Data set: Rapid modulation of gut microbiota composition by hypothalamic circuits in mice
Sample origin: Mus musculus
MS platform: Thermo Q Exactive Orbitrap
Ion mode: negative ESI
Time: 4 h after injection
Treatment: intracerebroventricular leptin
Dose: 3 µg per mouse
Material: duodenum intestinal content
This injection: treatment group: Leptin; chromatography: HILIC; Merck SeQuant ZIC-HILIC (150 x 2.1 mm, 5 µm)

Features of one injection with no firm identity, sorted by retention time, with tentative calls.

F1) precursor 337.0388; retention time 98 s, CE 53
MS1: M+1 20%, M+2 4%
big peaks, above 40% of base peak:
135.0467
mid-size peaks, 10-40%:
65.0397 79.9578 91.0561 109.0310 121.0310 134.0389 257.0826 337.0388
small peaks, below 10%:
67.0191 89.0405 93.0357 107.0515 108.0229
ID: Likely formula C15H14O7S ([M-H]-, ion C15H13O7S-).

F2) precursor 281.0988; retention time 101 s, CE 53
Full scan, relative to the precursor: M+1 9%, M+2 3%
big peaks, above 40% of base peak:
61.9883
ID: Ion formula probably C9H17N2O8-. (p = 0.78)

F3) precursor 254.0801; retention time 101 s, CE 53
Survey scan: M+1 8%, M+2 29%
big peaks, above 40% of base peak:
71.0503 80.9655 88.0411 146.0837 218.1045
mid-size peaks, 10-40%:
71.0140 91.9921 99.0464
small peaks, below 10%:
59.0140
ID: [M+Cl]- of C9H17NO5, probably pantothenic acid, CC(C)(CO)C(O)C(=O)NCCC(=O)O. Class: Organooxygen compounds. (p = 0.86).
Structure candidates for C9H17NO5 [M+Cl]-, most likely first: pantothenic acid, CC(C)(CO)C(O)C(=O)NCCC(=O)O: 0.86; none of these: 0.14
Assigned peaks: 59.0140 C2H3O2- acetate or sugar cross-ring ion; 71.0140 C3H3O2-; 71.0503 C4H7O- from *C(C)(C)CO; 88.0411 C3H6NO2-; 218.1045 C9H16NO5-

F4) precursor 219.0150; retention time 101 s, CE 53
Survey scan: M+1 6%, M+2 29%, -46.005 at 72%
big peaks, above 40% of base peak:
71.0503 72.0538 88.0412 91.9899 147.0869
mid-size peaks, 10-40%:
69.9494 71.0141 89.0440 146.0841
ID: Ion formula probably C7H7O8-. Another ion of the same compound would help confirm this. Some main peaks are unassigned, so the spectrum may be mixed.

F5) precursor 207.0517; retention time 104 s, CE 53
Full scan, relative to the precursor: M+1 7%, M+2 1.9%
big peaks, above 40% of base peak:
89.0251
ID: Likely formula C7H12O7 ([M-H]-, ion C7H11O7-). This scan alone may not settle the call. (p = 0.75).
Assigned peaks: 89.0251 C3H5O3-

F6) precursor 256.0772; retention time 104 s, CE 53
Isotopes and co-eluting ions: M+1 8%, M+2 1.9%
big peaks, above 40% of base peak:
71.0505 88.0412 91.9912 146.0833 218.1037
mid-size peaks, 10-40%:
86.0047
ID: [M+Cl]- of C9H17NO5, probably pantothenic acid, CC(C)(CO)C(O)C(=O)NCCC(=O)O. Class: Organooxygen compounds. The selected precursor is its M+2 isotope peak. (p = 0.80)

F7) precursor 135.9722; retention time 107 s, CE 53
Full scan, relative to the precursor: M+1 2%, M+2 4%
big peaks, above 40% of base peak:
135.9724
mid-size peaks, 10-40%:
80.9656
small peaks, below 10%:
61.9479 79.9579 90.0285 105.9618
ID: Likely inorganic or metal-containing ion. This scan alone may not settle the call. (p = 0.78)

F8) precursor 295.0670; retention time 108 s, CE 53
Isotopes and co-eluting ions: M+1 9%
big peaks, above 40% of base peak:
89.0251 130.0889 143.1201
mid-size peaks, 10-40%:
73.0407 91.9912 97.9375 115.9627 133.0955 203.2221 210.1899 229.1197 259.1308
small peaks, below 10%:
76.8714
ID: Ion formula probably C10H15O10-. Some main peaks are unassigned, so the spectrum may be mixed.

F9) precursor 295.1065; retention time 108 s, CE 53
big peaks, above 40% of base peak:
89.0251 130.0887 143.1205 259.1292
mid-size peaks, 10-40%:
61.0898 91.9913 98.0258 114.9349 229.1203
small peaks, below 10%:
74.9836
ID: Likely formula C11H20N2O5 ([M+Cl]-, ion C11H20ClN2O5-). The spectrum may be mixed.

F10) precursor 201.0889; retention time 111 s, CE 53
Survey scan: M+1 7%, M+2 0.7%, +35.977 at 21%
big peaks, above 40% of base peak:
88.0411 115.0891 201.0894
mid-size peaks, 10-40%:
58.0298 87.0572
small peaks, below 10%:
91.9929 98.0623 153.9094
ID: [M-H]- of C8H14N2O4; probably 2-[[(2S)-2-acetamidopropanoyl]amino]propanoic acid, CC(=O)NC(C)C(=O)NC(C)C(=O)O or a near isomer. Class: Carboxylic acids and derivatives. (p = 0.72).
Structure candidates for C8H14N2O4 [M-H]-, most likely first: 2-[[(2S)-2-acetamidopropanoyl]amino]propanoic acid, CC(=O)NC(C)C(=O)NC(C)C(=O)O: 0.72; none of these: 0.28
Assigned peaks: 58.0298 C2H4NO-; 87.0572 C3H7N2O-; 88.0411 C3H6NO2-; 201.0894 precursor

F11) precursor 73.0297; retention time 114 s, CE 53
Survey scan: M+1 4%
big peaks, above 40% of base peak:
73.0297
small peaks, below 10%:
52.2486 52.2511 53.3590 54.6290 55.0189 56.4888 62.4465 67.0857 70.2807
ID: Ion formula probably C3H5O2-.

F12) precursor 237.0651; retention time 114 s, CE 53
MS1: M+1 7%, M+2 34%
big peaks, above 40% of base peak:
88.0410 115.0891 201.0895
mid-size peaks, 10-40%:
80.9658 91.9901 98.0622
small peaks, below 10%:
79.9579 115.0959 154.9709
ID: Ion formula C8H14ClN2O4-; adduct and structure open. This scan alone may not settle the call.

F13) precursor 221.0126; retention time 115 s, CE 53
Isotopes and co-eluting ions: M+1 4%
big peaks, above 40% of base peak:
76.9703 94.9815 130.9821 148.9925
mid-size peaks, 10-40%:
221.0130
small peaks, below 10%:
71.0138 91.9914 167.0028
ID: Likely inorganic or metal-containing ion. (p = 0.80)

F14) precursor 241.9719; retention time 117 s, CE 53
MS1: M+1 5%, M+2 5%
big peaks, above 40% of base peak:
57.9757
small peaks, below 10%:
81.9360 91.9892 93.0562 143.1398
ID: Likely inorganic or metal-containing ion. (p = 0.65)

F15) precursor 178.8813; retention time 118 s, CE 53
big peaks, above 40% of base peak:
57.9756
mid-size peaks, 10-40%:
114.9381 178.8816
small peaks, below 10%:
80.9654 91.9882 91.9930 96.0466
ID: Likely inorganic or metal-containing ion. (p = 0.80)

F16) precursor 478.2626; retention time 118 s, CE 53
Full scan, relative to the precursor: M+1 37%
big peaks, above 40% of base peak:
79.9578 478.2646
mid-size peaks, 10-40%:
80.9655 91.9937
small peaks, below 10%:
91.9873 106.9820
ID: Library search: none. Tentative formulas, best first: C26H40NO5S- 0.12.

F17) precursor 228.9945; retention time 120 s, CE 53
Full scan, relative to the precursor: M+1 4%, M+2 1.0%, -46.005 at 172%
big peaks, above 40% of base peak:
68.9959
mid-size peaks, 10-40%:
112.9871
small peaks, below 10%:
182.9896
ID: Ion formula C4H3F6O4-; adduct and structure open. Class: Organooxygen compounds. (p = 0.99).
Assigned peaks: 68.9959 CF3-; 182.9896 C3HF6O2-

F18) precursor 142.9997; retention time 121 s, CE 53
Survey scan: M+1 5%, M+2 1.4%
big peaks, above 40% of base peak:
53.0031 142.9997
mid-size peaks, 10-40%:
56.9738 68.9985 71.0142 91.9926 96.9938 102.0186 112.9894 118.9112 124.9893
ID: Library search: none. No formula scored well. Precursor loses H2O to 124.9893, CH2O to 112.9894, CH2O2 to 96.9938, C2H2O3 to 68.9985. Low-mass fragments fit 71.0142 C3H3O2-.

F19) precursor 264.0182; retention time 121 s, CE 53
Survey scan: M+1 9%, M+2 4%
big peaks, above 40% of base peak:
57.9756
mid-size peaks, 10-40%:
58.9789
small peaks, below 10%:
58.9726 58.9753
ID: Likely inorganic or metal-containing ion. (p = 0.80)

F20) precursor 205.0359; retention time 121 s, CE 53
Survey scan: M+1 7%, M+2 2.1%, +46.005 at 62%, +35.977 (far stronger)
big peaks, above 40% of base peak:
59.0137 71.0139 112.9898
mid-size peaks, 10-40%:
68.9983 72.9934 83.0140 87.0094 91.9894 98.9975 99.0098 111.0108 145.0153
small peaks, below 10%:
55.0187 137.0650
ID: Ion formula probably C7H9O7-. (p = 0.86).
Assigned peaks: 55.0187 C3H3O-; 59.0137 C2H3O2-; 68.9983 C3HO2-; 71.0139 C3H3O2-; 72.9934 C2HO3-; 83.0140 C4H3O2-; 87.0094 C3H3O3-; 99.0098 C4H3O3-; 145.0153 C5H5O5-

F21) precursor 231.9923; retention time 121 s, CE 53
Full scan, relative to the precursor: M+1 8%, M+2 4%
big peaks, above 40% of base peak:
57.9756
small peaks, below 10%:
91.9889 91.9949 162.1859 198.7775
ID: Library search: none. Tentative formulas, best first: C7H6NO6S- 0.77. If right, neutral C7H7NO6S, [M-H]-.

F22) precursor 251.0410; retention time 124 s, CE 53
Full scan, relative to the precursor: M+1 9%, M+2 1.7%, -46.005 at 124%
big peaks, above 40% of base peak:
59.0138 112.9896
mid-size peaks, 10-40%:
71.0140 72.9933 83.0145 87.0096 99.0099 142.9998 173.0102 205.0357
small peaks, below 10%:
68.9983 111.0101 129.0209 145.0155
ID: Ion formula probably C8H11O9-. (p = 0.89).
Assigned peaks: 59.0138 C2H3O2-; 68.9983 C3HO2-; 71.0140 C3H3O2-; 72.9933 C2HO3-; 83.0145 C4H3O2-; 87.0096 C3H3O3-; 173.0102 C6H5O6-; 205.0357 C7H9O7-

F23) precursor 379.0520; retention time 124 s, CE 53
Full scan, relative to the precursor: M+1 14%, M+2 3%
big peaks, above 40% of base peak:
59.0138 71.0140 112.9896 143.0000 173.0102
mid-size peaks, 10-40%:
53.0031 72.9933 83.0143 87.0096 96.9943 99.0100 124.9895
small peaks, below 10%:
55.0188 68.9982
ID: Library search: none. No formula scored well. Low-mass fragments fit 83.0143 C4H3O2-, 72.9933 C2HO3-, 71.0140 C3H3O2-, 59.0138 C2H3O2-, 55.0188 C3H3O-.

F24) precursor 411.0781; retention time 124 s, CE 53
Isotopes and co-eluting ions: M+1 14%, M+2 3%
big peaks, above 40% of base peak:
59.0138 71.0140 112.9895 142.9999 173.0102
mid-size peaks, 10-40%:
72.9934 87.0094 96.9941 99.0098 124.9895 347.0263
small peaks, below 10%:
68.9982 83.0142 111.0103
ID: Ion formula probably C14H19O14-. (p = 0.75).
Assigned peaks: 59.0138 C2H3O2-; 68.9982 C3HO2-; 71.0140 C3H3O2-; 72.9934 C2HO3-; 83.0142 C4H3O2-; 87.0094 C3H3O3-; 96.9941 C4HO3-; 99.0098 C4H3O3-; 173.0102 C6H5O6-; 347.0263 C12H11O12-

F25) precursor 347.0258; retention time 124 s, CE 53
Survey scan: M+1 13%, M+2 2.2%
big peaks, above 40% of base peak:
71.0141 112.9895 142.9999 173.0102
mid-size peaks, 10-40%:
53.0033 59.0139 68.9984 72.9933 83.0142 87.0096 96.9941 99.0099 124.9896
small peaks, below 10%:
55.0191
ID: Ion formula probably C12H11O12-. (p = 0.66).
Assigned peaks: 53.0033 C3HO-; 55.0191 C3H3O-; 59.0139 C2H3O2-; 68.9984 C3HO2-; 71.0141 C3H3O2-; 72.9933 C2HO3-; 83.0142 C4H3O2-; 87.0096 C3H3O3-; 96.9941 C4HO3-; 99.0099 C4H3O3-; 173.0102 C6H5O6-

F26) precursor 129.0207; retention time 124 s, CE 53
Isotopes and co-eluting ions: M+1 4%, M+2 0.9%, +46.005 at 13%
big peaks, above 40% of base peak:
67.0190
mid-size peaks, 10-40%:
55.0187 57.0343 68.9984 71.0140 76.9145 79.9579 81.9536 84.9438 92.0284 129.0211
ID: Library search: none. No formula scored well. Low-mass fragments fit 71.0140 C3H3O2-, 67.0190 C4H3O-, 57.0343 C3H5O-, 55.0187 C3H3O-.

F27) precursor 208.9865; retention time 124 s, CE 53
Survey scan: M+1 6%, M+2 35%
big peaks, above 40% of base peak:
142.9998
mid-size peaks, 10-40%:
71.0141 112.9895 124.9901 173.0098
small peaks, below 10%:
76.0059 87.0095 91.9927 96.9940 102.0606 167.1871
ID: Ion formula probably C6H6ClO6-. Another ion of the same compound would help confirm this. (p = 0.67).
Assigned peaks: 71.0141 C3H3O2-; 87.0095 C3H3O3-; 96.9940 C4HO3-; 142.9998 C5H3O5-; 173.0098 C6H5O6-

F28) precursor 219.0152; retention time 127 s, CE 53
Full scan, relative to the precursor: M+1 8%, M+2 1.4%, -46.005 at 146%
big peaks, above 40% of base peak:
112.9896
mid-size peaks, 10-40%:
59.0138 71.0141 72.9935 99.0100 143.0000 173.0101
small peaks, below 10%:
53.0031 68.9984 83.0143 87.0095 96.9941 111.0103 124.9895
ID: Ion formula C7H7O8-; adduct and structure open.

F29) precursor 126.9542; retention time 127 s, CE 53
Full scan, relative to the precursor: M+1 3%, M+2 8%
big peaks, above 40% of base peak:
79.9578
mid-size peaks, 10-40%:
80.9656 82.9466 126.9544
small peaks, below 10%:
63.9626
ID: Likely inorganic or metal-containing ion. (p = 0.80)
